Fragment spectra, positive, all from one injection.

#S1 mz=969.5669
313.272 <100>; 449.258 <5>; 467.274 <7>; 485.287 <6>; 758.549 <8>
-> The ion is C44H91O18P2+. This ion alone may not settle the call. RT 2.1 min.

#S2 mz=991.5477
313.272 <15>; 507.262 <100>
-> Likely the lipid LPG 16:0 (C22H45O9P, [2M+Na]+). This ion alone may not settle the call. Confidence 0.82. RT 2.1 min.

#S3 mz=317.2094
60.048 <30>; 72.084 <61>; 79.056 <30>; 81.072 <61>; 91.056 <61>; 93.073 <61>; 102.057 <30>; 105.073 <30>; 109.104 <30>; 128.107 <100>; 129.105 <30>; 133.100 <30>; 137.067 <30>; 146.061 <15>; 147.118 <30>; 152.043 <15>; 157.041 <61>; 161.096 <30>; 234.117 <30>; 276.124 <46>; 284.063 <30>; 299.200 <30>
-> Best ion formula, uncertain: C20H29O3+. Much of the strong signal is not assigned to this ion. RT 2.1 min.

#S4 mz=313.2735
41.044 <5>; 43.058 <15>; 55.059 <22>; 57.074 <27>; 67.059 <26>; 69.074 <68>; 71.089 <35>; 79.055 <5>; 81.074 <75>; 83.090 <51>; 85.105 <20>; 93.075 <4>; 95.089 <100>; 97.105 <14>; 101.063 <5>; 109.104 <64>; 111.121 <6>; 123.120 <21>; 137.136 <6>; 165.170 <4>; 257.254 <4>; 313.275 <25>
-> Best ion formula, uncertain: C19H37O3+. This spectrum alone may not be enough to confirm it. Much of the strong signal is not assigned to this ion. RT 2.1 min.

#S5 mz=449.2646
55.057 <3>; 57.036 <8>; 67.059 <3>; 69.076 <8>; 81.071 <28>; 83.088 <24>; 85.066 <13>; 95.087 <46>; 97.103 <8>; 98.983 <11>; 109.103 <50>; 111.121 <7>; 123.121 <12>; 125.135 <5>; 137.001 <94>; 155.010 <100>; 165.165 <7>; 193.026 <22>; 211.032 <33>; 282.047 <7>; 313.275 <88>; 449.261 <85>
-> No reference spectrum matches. Tentative formulas, best first: C22H42O7P+ (74% of fragment height). The first would be C22H41O7P as [M+H]+. Assuming C22H42O7P+: assigned ions: 313.275 C19H37O3+, 193.026 C6H10O5P+, 165.165 C12H21+, 155.010 C3H8O5P+, 137.001 C3H6O4P+, 125.135 C9H17+, 109.103 C8H13+, 97.103 C7H13+, 95.087 C7H11+, 85.066 C5H9O+, 81.071 C6H9+. RT 2.1 min.

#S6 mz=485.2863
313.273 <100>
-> The ion is C22H46O9P+. This ion alone may not settle the call. RT 2.1 min.

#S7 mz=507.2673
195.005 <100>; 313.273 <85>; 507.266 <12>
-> Likely the lipid LPG 16:0 (C22H45O9P, [M+Na]+). Confidence 0.88. RT 2.1 min.
Peak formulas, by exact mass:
  195.005 C3H9NaO6P+

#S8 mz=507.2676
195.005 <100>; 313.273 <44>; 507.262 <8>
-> Likely the lipid LPG 16:0 (C22H45O9P, [M+Na]+). Confidence 0.89. RT 2.1 min.
Peak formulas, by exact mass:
  195.005 C3H9NaO6P+

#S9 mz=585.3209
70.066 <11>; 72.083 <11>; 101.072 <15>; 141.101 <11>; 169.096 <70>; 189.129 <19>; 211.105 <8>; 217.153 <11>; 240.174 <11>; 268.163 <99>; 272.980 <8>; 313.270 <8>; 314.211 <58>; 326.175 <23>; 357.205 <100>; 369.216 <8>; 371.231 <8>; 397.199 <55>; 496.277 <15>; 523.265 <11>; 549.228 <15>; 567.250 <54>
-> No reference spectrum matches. Formula: undetermined. Low-mass fragments fit 101.072 C4H9N2O+, 72.083 C4H10N+, 70.066 C4H8N+. RT 2.1 min.

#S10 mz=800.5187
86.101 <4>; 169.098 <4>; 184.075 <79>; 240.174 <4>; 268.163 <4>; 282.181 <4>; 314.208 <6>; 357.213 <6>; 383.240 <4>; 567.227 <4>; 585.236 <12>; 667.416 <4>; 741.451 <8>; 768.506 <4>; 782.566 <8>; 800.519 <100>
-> Best ion formula, uncertain: C44H76NNaO8P+. Likely class: Glycerophospholipids. This ion alone may not settle the call. Confidence 0.88. RT 2.1 min.
Peak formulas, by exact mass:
  667.416 C38H61NaO6P+ loss of C6H15NO2
  741.451 C41H67NaO8P+ loss of C3H9N
  768.506 C43H72NNaO7P+ loss of CH4O
  800.519 C44H76NNaO8P+ (precursor)

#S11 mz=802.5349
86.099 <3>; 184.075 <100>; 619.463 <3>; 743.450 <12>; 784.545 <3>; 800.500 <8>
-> Best ion formula, uncertain: C46H77NO8P+. This scan alone may not settle the call. Confidence 0.80. RT 2.1 min.
Peak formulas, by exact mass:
  184.075 C5H15NO4P+

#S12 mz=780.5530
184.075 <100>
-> Best ion formula, uncertain: C42H80NNaO8P+. This ion alone may not settle the call. Confidence 0.84. RT 2.2 min.

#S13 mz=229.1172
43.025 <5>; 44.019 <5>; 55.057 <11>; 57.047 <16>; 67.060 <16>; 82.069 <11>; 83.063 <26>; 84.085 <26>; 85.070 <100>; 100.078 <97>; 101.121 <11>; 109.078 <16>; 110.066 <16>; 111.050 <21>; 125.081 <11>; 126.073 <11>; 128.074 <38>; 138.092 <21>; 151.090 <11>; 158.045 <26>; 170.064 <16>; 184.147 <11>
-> Best ion formula, uncertain: C10H17N2O4+. This spectrum alone may not be enough to confirm it. Much of the strong signal is not assigned to this ion. RT 2.2 min.

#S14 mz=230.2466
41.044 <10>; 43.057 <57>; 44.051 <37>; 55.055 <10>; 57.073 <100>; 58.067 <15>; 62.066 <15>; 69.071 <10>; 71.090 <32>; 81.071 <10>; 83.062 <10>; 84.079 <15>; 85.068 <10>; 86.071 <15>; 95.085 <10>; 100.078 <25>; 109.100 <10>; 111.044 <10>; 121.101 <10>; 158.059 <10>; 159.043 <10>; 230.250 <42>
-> Best ion formula, uncertain: C14H32NO+. Much of the strong signal is not assigned to this ion. RT 2.2 min.

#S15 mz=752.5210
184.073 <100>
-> Best ion formula, uncertain: C40H76NNaO8P+. This ion alone may not settle the call. Confidence 0.86. RT 2.2 min.

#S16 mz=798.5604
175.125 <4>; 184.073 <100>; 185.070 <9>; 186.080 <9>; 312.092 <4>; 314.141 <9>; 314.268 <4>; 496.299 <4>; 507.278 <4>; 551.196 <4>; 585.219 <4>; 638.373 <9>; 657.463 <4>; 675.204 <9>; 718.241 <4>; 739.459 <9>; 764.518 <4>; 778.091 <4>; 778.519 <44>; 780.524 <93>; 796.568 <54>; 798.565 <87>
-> Best ion formula, uncertain: C44H81NO9P+. RT 2.2 min.

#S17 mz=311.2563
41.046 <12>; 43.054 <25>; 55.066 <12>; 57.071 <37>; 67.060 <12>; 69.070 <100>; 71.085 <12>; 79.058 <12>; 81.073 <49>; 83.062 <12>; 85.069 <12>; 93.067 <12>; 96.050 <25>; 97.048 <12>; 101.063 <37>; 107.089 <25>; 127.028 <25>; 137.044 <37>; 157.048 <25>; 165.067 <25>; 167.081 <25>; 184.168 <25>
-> Best ion formula, uncertain: C19H35O3+. Much of the strong signal is not assigned to this ion. RT 2.2 min.

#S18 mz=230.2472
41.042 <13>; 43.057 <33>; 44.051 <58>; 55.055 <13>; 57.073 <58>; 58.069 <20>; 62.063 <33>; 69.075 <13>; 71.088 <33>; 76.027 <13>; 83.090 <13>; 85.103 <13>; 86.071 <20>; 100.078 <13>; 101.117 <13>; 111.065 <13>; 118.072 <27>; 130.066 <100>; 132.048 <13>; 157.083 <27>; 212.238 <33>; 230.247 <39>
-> Best ion formula, uncertain: C14H32NO+. Much of the strong signal is not assigned to this ion. RT 2.2 min.

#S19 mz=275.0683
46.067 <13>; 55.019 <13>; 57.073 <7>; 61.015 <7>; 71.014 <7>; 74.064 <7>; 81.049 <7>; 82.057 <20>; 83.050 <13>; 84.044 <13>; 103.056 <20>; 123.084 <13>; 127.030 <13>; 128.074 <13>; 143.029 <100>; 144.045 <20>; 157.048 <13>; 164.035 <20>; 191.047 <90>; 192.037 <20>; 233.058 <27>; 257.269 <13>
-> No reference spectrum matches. Formula: undetermined. Losses from the precursor: C5H8O4 to 143.029. Low-mass fragments fit 71.014 C3H3O2+, 55.019 C3H3O+, 46.067 C2H8N+. RT 2.2 min.

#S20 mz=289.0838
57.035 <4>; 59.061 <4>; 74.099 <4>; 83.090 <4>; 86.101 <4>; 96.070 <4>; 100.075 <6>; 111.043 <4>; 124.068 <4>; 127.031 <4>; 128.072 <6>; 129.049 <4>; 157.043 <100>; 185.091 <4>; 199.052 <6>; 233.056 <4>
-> Best ion formula, uncertain: C11H17N2O5S+. Likely class: Pyrimidine nucleosides. Confidence 0.61. RT 2.2 min.
Peak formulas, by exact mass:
  57.035 C3H5O+
  59.061 C2H7N2+
  100.075 C5H10NO+ loss of C6H7NO4S
  128.072 C6H10NO2+ loss of C5H7NO3S
  129.049 C5H9N2S+ loss of C6H8O5
  157.043 C6H9N2OS+ loss of C5H8O4
  199.052 C11H7N2O2+ loss of H10O3S
Structure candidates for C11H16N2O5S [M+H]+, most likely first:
  CCc1cn(C2OC(CO)C(O)C2O)c(=O)[nH]c1=S: 0.20
  CCc1cn(C2OC(CO)C(O)C2O)c(=S)[nH]c1=O: 0.17
  CSc1nc(=O)c(C)cn1C1OC(CO)C(O)C1O: 0.03
  something else: 0.60

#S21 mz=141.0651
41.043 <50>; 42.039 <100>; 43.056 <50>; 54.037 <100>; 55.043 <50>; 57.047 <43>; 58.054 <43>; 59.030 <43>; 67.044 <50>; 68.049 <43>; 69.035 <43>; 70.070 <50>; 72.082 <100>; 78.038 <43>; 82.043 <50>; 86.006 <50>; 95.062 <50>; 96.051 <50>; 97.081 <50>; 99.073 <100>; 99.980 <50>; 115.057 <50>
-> Best ion formula, uncertain: C6H9N2O2+. Much of the strong signal is not assigned to this ion. RT 2.2 min.

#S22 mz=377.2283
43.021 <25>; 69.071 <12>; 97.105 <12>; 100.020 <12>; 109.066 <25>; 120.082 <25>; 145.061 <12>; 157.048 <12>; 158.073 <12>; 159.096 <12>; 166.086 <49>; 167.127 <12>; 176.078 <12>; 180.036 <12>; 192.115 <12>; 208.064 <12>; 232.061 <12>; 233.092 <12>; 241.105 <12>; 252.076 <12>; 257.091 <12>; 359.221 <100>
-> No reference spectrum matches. Tentative formulas, best first: C17H33N2O7+ (57% of fragment height); C18H29N6O3+ (61% of fragment height). Losses from the precursor: H2O to 359.221. Low-mass fragments fit 145.061 C5H9N2O3+, 120.082 C8H10N+, 69.071 C5H9+. RT 2.2 min.

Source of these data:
Source: Haliotis discus hannai
Instrument: ABI Sciex 5600 TripleTOF
Method: positive ion mode, HILIC
Treatment: 31 °C acute heat for 3 hours
Material: hepatopancreas
Acclimation: 30 °C for 62 days
Sample metadata: heat exposure: group H exposure to 31°C for 3hours; chromatography: HILIC; Acquity UPLC BEH Amide (100 x 2.1mm, 1.7µm)
Data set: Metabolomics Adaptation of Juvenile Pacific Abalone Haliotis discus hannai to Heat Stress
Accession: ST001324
